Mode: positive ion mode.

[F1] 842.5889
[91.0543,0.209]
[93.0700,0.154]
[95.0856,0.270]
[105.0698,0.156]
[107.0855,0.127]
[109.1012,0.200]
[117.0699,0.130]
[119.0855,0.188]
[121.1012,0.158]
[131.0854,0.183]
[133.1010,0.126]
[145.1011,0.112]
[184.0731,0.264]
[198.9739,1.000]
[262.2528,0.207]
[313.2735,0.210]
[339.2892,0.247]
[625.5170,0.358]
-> Tentatively the lipid PC 38:4;O2 (C46H84NO10P, [M+H]+). This spectrum alone may not be enough to confirm it. RT = 43.1 min.
Assigned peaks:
  91.0543 C7H7+
  93.0700 C7H9+
  95.0856 C7H11+
  105.0698 C8H9+
  107.0855 C8H11+
  109.1012 C8H13+
  117.0699 C9H9+
  119.0855 C9H11+
  121.1012 C9H13+
  131.0854 C10H11+
  133.1010 C10H13+
  145.1011 C11H13+
  184.0731 C5H15NO4P+
  262.2528 C18H32N+
  313.2735 C19H37O3+
  339.2892 C21H39O3+

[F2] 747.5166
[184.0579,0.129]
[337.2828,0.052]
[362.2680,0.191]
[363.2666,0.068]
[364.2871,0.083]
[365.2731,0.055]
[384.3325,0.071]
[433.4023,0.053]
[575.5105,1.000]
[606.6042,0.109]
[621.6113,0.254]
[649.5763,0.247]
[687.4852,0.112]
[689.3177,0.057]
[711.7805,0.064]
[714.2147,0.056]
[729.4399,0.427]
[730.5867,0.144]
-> Ion formula probably C40H76O10P+. RT = 43.2 min

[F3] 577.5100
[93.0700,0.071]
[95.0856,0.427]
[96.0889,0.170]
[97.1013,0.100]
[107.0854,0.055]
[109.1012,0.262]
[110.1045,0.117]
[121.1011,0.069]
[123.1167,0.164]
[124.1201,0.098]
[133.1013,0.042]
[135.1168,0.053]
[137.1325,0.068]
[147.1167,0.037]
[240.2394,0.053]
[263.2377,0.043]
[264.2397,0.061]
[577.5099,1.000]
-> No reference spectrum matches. Formula: undetermined. Small ions: 147.1167 C11H15+, 137.1325 C10H17+, 135.1168 C10H15+, 133.1013 C10H13+, 123.1167 C9H15+, 121.1011 C9H13+, 109.1012 C8H13+, 107.0854 C8H11+, 97.1013 C7H13+, 95.0856 C7H11+, 93.0700 C7H9+. RT = 43.2 min

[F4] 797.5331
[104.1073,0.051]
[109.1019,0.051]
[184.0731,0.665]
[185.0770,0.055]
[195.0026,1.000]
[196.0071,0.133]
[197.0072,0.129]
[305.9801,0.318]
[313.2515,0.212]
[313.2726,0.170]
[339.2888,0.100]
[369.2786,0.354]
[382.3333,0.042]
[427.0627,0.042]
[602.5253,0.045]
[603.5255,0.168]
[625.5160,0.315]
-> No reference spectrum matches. Formula: undetermined. Small ions: 109.1019 C8H13+, 104.1073 C5H14NO+. RT = 43.3 min

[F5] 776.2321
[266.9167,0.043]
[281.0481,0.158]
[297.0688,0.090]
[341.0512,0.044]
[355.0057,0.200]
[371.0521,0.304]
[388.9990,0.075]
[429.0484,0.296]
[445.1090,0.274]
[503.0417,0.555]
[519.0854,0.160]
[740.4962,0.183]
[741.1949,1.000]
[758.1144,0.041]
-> Likely siloxane background ion. A better scan would help confirm this. RT = 43.7 min

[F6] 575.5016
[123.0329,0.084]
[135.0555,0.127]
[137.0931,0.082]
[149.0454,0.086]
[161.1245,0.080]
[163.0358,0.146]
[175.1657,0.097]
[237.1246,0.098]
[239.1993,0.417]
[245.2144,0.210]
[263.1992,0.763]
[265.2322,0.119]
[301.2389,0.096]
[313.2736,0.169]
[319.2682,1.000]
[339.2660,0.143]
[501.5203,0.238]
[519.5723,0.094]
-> Ion formula probably C37H67O4+. RT = 43.7 min

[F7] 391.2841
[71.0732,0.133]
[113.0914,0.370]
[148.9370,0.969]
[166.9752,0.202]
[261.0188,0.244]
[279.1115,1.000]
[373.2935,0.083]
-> Ion formula probably C24H39O4+. A better scan would help confirm this. Some main peaks are unassigned, so the spectrum may be mixed. RT = 44.1 min

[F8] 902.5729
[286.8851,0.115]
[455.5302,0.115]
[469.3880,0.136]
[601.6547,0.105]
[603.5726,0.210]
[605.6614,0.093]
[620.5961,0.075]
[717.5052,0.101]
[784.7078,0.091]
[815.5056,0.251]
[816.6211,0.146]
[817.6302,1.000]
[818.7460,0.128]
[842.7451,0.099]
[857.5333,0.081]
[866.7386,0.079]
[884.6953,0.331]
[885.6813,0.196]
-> Ion formula probably C47H85NO13P+. Some main peaks are unassigned, so the spectrum may be mixed. RT = 44.2 min

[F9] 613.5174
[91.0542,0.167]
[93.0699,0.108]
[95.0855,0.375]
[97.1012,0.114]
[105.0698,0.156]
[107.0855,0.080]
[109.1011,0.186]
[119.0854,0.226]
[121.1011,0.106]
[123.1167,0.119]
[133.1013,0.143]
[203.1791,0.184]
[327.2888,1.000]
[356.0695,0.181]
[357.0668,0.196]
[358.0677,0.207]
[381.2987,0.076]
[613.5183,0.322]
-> Ion formula probably C40H69O4+. RT = 44.4 min.
Assigned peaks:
  91.0542 C7H7+
  93.0699 C7H9+
  95.0855 C7H11+
  97.1012 C7H13+
  105.0698 C8H9+
  107.0855 C8H11+
  109.1011 C8H13+
  119.0854 C9H11+
  121.1011 C9H13+
  123.1167 C9H15+
  133.1013 C10H13+
  203.1791 C15H23+
  327.2888 C20H39O3+
  381.2987 C23H41O4+
  613.5183 precursor

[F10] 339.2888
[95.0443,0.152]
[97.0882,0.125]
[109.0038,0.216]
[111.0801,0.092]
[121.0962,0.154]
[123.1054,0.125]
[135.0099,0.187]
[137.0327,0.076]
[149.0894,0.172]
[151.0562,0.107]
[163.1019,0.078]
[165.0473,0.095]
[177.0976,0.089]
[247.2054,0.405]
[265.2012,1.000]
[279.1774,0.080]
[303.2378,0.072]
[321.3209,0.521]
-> Ion formula C21H39O3+; adduct and structure open. A better scan would help confirm this. Some main peaks are unassigned, so the spectrum may be mixed. RT = 44.5 min

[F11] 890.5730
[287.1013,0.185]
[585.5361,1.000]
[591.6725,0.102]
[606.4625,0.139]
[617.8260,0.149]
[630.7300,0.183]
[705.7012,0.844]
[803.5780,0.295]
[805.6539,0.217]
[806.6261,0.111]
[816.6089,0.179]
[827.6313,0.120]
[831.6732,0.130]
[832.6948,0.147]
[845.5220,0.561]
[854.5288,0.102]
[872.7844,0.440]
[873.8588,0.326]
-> Ion formula probably C46H85NO13P+. Some main peaks are unassigned, so the spectrum may be mixed. RT = 44.6 min

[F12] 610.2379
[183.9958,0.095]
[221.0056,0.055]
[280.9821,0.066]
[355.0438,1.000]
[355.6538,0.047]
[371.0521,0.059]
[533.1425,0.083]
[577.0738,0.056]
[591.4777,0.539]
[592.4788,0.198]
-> Likely siloxane background ion. A better scan would help confirm this. RT = 44.7 min

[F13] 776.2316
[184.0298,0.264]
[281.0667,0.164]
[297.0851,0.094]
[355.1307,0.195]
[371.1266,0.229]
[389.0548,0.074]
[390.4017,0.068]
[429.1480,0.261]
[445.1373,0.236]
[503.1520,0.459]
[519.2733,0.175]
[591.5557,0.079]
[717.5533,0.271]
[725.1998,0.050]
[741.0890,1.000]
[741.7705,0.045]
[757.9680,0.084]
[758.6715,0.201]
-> Likely siloxane background ion. A better scan would help confirm this. RT = 44.8 min

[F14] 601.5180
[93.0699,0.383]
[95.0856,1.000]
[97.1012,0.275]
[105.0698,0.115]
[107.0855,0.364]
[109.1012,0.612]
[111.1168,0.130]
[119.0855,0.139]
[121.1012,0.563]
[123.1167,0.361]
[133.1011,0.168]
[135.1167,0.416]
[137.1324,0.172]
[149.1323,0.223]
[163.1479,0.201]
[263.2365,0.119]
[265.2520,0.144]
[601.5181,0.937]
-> C39H69O4+; most likely C39H70O5 as [M+H-H2O]+. No structure assigned. RT = 44.8 min.
Assigned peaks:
  93.0699 C7H9+
  95.0856 C7H11+
  97.1012 C7H13+
  105.0698 C8H9+
  107.0855 C8H11+
  109.1012 C8H13+
  111.1168 C8H15+
  119.0855 C9H11+
  121.1012 C9H13+
  123.1167 C9H15+
  133.1011 C10H13+
  135.1167 C10H15+
  137.1324 C10H17+
  149.1323 C11H17+
  163.1479 C12H19+
  263.2365 C18H31O+
  265.2520 C18H33O+
  601.5181 precursor

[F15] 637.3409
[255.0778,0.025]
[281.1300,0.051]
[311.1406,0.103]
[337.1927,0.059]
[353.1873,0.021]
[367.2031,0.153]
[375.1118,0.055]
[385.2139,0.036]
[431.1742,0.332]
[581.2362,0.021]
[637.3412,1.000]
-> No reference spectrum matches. Tentative formulas, best first: C34H55O7P2+, score 0.44. RT = 44.8 min

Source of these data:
Organism: Mus musculus
Mass spectrometer: LTQ Orbitrap Velos
Preparation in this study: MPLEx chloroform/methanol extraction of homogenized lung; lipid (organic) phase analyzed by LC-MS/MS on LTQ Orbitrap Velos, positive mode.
This injection: time: 7 days; material: lung; method: lipidomics LC-MS/MS positive mode, LTQ Orbitrap Velos
Title: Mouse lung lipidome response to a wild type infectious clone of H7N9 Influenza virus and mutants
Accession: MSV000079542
